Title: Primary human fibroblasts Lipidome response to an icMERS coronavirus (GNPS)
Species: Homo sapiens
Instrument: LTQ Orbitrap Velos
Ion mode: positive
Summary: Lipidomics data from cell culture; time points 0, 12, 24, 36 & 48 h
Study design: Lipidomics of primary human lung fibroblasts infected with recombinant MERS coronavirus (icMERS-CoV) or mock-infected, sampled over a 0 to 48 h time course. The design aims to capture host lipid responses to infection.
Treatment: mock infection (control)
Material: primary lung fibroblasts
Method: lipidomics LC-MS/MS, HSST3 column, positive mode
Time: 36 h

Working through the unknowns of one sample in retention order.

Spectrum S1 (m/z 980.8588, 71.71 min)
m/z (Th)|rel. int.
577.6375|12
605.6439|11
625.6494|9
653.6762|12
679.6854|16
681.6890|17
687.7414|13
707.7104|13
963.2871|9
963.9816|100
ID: Best ion formula, uncertain: C63H114NO6+.

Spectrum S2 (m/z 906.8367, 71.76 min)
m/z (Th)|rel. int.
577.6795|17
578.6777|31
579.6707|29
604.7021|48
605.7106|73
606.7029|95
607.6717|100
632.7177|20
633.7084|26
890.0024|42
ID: Best ion formula, uncertain: C57H110NO6+. What was isolated is the M+2 isotope of that ion.

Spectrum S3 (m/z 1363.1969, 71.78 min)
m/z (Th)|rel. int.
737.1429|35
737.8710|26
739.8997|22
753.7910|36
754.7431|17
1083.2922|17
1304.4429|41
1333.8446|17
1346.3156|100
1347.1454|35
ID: Best ion formula, uncertain: C94H156NO4+. Another ion of the same compound would help confirm this. Much of the strong signal is not assigned to this ion.

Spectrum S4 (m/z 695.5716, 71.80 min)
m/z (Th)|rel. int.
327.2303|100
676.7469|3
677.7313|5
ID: Likely the lipid CE 20:4 (C47H76O2, [M+Na]+). This scan alone may not settle the call.

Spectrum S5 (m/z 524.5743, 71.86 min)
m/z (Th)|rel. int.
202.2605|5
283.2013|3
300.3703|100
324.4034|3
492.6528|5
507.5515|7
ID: The ion is C35H74NO+. This scan alone may not settle the call.

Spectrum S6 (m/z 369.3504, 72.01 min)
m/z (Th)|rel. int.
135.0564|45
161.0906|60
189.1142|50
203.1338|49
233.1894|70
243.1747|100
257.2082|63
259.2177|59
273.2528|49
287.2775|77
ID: The ion is C27H45+. This scan alone may not settle the call. Much of the strong signal is not assigned to this ion.

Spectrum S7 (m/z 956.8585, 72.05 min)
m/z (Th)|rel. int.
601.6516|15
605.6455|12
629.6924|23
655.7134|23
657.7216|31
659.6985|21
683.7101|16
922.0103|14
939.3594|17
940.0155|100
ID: Best ion formula, uncertain: C61H114NO6+.

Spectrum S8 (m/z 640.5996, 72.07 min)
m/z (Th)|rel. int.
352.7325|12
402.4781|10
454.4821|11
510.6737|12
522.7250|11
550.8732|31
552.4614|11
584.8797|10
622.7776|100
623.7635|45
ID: Best ion formula, uncertain: C43H78NO2+. This scan alone may not settle the call.

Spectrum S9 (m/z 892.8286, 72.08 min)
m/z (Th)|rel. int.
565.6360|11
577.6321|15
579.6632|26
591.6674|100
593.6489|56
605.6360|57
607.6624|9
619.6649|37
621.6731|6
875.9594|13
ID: Best ion formula, uncertain: C56H110NO6+. This scan alone may not settle the call.
Annotated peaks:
577.6321: C40H81O+

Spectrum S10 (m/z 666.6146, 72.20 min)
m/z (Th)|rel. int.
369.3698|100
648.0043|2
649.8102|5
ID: Best ion formula, uncertain: C45H80NO2+. This scan alone may not settle the call.
Annotated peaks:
369.3698: C24H49O2+

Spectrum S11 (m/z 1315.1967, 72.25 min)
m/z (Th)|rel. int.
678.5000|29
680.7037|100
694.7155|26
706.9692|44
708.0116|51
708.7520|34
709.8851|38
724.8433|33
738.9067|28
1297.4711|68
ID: Best ion formula, uncertain: C90H156NO4+. Another ion of the same compound would help confirm this. Much of the strong signal is not assigned to this ion.

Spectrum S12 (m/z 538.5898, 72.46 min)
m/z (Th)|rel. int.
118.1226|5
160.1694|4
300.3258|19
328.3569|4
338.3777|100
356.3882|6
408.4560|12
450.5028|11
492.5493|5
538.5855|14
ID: Likely formula C36H75NO ([M+H]+, ion C36H76NO+). Likely class: Organonitrogen compounds.
Annotated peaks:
118.1226: C6H16NO+
160.1694: C9H22NO+
300.3258: C19H42NO+
328.3569: C21H46NO+
338.3777: C23H48N+
356.3882: C23H50NO+ (C13H26 lost)
408.4560: C28H58N+ (C8H18O lost)
450.5028: C31H64N+ (C5H12O lost)
492.5493: C34H70N+ (C2H6O lost)
538.5855: C36H76NO+ (precursor)

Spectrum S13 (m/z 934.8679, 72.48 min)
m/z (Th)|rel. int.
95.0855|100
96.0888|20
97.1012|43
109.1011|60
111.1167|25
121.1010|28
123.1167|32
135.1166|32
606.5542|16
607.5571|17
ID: Best ion formula, uncertain: C59H114NO6+.

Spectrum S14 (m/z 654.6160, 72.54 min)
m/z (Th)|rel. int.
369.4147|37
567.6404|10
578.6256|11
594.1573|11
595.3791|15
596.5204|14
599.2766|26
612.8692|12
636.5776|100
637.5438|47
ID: Best ion formula, uncertain: C44H80NO2+. This scan alone may not settle the call.

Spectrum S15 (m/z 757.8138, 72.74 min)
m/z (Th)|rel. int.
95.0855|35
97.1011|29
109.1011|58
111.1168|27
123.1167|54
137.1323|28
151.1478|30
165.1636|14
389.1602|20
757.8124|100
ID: Tentative formulas, best first: C53H105O+ (84% of fragment height). Top candidate: [M+H]+ of C53H104O. If C53H105O+: peaks explained: 165.1636 C12H21+, 151.1478 C11H19+, 137.1323 C10H17+, 123.1167 C9H15+, 111.1168 C8H15+, 109.1011 C8H13+, 97.1011 C7H13+, 95.0855 C7H11+.

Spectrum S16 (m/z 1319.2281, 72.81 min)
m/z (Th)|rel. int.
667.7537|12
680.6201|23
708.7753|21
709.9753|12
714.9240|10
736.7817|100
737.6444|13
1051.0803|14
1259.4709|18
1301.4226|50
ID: Best ion formula, uncertain: C90H160NO4+. Another ion of the same compound would help confirm this. Much of the strong signal is not assigned to this ion.

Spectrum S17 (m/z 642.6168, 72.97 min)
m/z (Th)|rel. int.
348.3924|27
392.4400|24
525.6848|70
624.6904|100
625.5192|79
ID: Best ion formula, uncertain: C43H80NO2+.

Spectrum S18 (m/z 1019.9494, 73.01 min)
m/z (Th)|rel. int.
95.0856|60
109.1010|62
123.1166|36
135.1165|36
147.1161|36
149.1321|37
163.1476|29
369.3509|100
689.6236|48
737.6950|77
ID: Small ions: 163.1476 C12H19+, 149.1321 C11H17+, 135.1165 C10H15+, 123.1166 C9H15+, 109.1010 C8H13+, 95.0856 C7H11+.

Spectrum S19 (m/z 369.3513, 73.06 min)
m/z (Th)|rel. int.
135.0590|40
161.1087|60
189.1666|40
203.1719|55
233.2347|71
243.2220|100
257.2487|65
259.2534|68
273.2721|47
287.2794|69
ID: The ion is C27H45+. This scan alone may not settle the call. Much of the strong signal is not assigned to this ion.

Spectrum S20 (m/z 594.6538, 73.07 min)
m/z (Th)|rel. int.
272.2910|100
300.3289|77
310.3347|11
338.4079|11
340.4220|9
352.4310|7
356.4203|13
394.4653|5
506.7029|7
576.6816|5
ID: Best ion formula, uncertain: C40H84NO+.

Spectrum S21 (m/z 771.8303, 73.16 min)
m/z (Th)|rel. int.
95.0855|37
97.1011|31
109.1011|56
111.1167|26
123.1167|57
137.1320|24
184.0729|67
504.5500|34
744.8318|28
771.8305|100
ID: Small ions: 137.1320 C10H17+, 123.1167 C9H15+, 111.1167 C8H15+, 109.1011 C8H13+, 97.1011 C7H13+, 95.0855 C7H11+.

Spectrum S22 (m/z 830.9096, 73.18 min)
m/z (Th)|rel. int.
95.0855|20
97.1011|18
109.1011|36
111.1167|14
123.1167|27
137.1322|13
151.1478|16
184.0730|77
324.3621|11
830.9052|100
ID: Small ions: 151.1478 C11H19+, 137.1322 C10H17+, 123.1167 C9H15+, 111.1167 C8H15+, 109.1011 C8H13+, 97.1011 C7H13+, 95.0855 C7H11+.

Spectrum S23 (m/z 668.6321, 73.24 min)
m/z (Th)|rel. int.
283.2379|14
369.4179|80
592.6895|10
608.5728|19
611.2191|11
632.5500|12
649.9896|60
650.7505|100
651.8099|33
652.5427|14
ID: Best ion formula, uncertain: C45H82NO2+. This scan alone may not settle the call.

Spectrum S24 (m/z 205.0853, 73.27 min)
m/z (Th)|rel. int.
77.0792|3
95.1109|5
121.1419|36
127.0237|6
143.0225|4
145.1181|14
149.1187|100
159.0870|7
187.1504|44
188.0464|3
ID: Best ion formula, uncertain: C12H13O3+. This scan alone may not settle the call. Much of the strong signal is not assigned to this ion.

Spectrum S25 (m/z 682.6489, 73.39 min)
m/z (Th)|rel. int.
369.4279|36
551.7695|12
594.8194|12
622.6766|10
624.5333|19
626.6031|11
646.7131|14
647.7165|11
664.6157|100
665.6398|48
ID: Best ion formula, uncertain: C46H84NO2+.

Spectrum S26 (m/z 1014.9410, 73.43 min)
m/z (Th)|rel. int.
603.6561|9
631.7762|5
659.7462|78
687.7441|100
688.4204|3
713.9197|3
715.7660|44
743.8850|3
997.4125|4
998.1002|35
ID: Best ion formula, uncertain: C65H124NO6+.

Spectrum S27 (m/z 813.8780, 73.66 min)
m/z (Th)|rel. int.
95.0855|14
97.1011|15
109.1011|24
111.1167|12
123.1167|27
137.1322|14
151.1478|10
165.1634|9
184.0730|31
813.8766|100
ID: Small ions: 165.1634 C12H21+, 151.1478 C11H19+, 137.1322 C10H17+, 123.1167 C9H15+, 111.1167 C8H15+, 109.1011 C8H13+, 97.1011 C7H13+, 95.0855 C7H11+.

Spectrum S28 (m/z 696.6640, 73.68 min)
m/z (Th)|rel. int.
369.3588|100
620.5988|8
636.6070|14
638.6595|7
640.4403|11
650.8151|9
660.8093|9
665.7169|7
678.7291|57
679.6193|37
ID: Best ion formula, uncertain: C47H86NO2+. Likely class: Steroids and steroid derivatives.
Annotated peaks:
636.6070: C44H78NO+ (C3H8O lost)
638.6595: C45H84N+ (C2H2O2 lost)

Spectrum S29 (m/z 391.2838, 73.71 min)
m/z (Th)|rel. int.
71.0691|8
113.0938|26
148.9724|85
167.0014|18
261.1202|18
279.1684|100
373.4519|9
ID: Best ion formula, uncertain: C24H39O4+. This scan alone may not settle the call. Much of the strong signal is not assigned to this ion.

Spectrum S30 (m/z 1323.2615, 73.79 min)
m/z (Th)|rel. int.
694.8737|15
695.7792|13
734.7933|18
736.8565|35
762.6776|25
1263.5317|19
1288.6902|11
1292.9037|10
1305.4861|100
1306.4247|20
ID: Best ion formula, uncertain: C90H164NO4+. Another ion of the same compound would help confirm this. Much of the strong signal is not assigned to this ion.
